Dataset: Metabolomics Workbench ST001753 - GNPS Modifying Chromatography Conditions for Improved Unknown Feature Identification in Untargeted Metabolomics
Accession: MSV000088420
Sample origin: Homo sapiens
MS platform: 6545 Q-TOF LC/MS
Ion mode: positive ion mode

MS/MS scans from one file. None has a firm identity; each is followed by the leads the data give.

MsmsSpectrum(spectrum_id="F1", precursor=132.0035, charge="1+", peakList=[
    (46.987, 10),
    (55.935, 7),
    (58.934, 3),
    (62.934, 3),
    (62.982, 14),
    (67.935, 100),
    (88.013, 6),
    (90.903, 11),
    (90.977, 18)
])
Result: Reads as inorganic or metal-containing ion.

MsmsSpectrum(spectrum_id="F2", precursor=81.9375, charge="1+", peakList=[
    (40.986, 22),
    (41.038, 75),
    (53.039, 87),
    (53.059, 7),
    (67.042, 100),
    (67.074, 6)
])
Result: No confident formula. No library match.

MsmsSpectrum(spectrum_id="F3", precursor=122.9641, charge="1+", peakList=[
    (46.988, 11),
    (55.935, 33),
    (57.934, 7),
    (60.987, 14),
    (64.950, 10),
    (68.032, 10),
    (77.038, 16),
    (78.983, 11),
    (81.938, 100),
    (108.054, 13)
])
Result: Reads as inorganic or metal-containing ion.

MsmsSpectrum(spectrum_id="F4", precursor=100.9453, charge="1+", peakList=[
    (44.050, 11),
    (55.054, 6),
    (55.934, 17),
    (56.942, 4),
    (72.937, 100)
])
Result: Reads as inorganic or metal-containing ion.

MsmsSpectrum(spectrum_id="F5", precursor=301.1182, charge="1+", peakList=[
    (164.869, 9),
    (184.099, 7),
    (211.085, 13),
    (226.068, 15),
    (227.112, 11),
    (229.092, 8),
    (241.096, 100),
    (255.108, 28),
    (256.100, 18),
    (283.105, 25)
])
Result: Tentative composition C16H17N2O4+. The call may need more than this one scan.
Peak formulas, by exact mass: 211.085 C13H11N2O+ (C3H6O3 lost); 241.096 C14H13N2O2+ (C2H4O2 lost)

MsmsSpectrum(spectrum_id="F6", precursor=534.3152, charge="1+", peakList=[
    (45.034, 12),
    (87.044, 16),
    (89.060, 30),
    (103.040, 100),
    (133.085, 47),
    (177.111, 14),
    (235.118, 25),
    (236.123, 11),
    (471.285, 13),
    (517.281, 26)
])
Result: Fragments with one fitting formula: 103.040 C4H7O3+, 89.060 C4H9O2+, 87.044 C4H7O2+, 45.034 C2H5O+. Commonly read as 89.060 (polyethylene glycol unit), though other structures fit. No confident formula. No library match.

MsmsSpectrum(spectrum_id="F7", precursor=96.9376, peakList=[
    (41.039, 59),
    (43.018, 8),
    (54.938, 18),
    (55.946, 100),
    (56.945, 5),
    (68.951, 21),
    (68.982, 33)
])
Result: Reads as inorganic or metal-containing ion.

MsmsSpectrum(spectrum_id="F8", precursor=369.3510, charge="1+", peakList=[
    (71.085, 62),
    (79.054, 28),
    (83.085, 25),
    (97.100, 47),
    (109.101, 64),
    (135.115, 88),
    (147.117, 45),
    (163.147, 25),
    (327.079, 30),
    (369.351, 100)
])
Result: Composition C27H45+; not identified further.

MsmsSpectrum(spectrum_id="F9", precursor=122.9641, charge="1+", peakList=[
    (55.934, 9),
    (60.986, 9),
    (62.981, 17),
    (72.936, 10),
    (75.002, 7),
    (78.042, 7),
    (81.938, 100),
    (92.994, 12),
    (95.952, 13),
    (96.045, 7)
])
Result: Reads as inorganic or metal-containing ion.

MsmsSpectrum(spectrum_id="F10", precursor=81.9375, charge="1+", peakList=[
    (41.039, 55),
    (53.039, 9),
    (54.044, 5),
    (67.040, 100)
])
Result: No confident formula. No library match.

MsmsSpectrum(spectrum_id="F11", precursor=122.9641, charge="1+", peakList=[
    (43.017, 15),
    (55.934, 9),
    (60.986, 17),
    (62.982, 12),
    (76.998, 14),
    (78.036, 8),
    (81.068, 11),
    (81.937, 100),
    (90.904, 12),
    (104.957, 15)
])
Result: Reads as inorganic or metal-containing ion.

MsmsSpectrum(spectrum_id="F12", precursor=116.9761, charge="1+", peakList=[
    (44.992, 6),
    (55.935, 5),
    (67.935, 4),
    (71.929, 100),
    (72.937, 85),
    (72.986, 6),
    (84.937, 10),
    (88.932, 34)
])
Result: Reads as inorganic or metal-containing ion.

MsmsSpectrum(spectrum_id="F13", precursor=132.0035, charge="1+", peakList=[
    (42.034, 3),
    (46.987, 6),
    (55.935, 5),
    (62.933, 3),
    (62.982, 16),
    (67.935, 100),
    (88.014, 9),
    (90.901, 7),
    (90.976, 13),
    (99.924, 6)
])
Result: Reads as inorganic or metal-containing ion.

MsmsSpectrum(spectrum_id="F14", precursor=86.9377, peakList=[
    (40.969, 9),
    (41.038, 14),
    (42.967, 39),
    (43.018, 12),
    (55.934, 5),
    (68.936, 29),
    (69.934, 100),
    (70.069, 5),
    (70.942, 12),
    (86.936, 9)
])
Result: No confident formula. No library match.

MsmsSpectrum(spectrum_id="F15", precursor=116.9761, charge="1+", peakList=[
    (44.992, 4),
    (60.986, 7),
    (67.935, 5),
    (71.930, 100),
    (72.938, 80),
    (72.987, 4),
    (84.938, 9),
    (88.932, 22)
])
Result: Reads as inorganic or metal-containing ion.

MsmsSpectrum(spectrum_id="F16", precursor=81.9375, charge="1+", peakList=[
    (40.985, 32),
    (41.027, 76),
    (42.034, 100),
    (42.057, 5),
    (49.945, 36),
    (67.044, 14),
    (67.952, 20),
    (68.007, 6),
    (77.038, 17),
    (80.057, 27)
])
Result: No confident formula. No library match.

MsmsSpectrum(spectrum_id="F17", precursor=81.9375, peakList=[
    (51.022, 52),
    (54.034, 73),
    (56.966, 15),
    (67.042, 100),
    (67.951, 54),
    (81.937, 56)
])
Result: No confident formula. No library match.

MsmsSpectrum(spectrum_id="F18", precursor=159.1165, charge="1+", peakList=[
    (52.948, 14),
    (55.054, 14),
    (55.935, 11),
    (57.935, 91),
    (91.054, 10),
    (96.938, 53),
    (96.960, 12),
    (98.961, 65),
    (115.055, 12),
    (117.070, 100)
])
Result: Tentative composition C12H15+. The call may need more than this one scan. Some main peaks are unassigned, so the spectrum may be mixed.

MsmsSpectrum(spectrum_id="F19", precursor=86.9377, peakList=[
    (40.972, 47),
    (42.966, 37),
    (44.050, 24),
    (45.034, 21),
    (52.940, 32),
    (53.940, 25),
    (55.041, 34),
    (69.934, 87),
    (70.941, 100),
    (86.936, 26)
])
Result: No confident formula. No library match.

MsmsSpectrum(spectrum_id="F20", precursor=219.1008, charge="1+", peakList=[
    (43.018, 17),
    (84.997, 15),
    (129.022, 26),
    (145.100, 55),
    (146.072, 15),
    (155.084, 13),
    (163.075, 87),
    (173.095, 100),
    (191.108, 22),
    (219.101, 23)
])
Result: Tentative composition C13H15O3+. The call may need more than this one scan.
Possible structures for C13H16O4 [M+H-H2O]+ (probability): Ibuprofen carboxy acid, CC(Cc1ccc(C(C)C(=O)O)cc1)C(=O)O 0.30; not listed 0.70
Peak formulas, by exact mass: 43.018 C2H3O+ (C11H12O2 lost); 145.100 C11H13+ (C2H2O3 lost); 146.072 C10H10O+•; 163.075 C10H11O2+ (C3H4O lost); 173.095 C12H13O+ (CH2O2 lost); 219.101 C13H15O3+ (precursor)

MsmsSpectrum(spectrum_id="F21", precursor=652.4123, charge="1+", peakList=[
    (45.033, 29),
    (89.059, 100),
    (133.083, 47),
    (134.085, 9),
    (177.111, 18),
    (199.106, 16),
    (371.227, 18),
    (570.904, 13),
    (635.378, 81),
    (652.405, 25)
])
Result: Likely HO-PEG14-OH, OCCOCCOCCOCCOCCOCCOCCOCCOCCOCCOCCOCCOCCOCCO (C28H58O15, [M+NH4]+). Likely class: Organooxygen compounds.
Possible structures for C28H58O15 [M+NH4]+ (probability): HO-PEG14-OH, OCCOCCOCCOCCOCCOCCOCCOCCOCCOCCOCCOCCOCCOCCO 0.82; not listed 0.18
Peak formulas, by exact mass: 45.033 C2H5O+; 89.059 C4H9O2+ from *CCOCCO; 177.111 C8H17O4+ from *CCOCCOCCOCCO; 371.227 C16H35O9+ from *OCCOCCOCCOCCOCCOCCOCCOCCO; 652.405 C28H62NO15+ (precursor)

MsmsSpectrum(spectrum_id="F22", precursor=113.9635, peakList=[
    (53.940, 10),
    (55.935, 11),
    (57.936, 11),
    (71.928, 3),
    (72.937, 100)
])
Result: Reads as inorganic or metal-containing ion.

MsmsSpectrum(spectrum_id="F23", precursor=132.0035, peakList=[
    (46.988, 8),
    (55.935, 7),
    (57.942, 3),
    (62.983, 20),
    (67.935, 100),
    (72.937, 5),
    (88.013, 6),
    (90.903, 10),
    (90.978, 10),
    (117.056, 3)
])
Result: Reads as inorganic or metal-containing ion.

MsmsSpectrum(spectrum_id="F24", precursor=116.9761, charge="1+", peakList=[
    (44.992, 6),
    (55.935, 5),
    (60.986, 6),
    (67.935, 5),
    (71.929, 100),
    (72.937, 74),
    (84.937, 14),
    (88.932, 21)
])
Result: Reads as inorganic or metal-containing ion.

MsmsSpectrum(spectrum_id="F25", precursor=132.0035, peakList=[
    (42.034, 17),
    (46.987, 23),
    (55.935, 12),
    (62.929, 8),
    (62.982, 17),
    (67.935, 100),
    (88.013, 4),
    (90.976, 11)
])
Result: Reads as inorganic or metal-containing ion.

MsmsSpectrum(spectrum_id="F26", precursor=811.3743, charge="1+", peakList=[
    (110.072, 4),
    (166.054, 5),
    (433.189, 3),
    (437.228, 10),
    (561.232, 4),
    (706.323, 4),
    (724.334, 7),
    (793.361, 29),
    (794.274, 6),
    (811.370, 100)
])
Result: Tentative composition C40H52N8NaO9+.
Peak formulas, by exact mass: 706.323 C38H45N5NaO7+ (C2H7N3O2 lost); 793.361 C40H50N8NaO8+ (H2O lost); 811.370 C40H52N8NaO9+ (precursor)

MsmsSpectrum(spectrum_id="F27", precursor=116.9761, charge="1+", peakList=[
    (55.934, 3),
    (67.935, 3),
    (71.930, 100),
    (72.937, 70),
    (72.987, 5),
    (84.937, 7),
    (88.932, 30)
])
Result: Reads as inorganic or metal-containing ion.

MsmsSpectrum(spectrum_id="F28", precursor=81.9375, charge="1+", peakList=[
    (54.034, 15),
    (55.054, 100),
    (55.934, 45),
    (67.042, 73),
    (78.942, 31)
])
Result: No confident formula. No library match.

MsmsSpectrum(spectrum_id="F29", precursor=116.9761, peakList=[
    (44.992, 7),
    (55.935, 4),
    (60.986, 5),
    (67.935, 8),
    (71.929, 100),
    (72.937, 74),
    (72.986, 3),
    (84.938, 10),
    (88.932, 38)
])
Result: Reads as inorganic or metal-containing ion.

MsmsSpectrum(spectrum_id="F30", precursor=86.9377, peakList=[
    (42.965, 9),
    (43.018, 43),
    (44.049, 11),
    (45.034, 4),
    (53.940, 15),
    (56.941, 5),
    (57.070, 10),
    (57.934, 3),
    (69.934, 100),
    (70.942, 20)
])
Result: No confident formula. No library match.

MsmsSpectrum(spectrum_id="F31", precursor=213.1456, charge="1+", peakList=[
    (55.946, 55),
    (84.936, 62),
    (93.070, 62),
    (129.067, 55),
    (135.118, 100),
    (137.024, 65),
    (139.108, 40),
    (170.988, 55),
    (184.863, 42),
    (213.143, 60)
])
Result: No confident formula. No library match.

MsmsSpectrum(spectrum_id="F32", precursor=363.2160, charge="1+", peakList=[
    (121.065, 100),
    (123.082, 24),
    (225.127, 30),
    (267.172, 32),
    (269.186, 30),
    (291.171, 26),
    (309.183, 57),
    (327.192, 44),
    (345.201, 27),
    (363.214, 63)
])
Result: Losses from the precursor: 3 H2O to 309.183. Fragments with one fitting formula: 121.065 C8H9O+. No confident formula. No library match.

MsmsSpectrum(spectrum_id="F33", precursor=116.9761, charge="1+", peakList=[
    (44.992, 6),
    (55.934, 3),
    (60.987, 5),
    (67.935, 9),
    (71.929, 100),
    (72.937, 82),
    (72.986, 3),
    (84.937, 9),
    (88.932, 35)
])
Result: Reads as inorganic or metal-containing ion.

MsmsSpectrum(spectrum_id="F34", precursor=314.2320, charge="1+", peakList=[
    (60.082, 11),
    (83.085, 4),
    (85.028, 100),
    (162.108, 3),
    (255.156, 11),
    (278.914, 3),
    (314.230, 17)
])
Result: Fragments with one fitting formula: 85.028 C4H5O2+. Commonly read as 85.028 (the acylcarnitine marker), though other structures fit. Tentative formulas, best first: C17H32NO4+ (score 0.53, explains 45%). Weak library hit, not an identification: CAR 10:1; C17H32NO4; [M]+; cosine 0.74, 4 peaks.
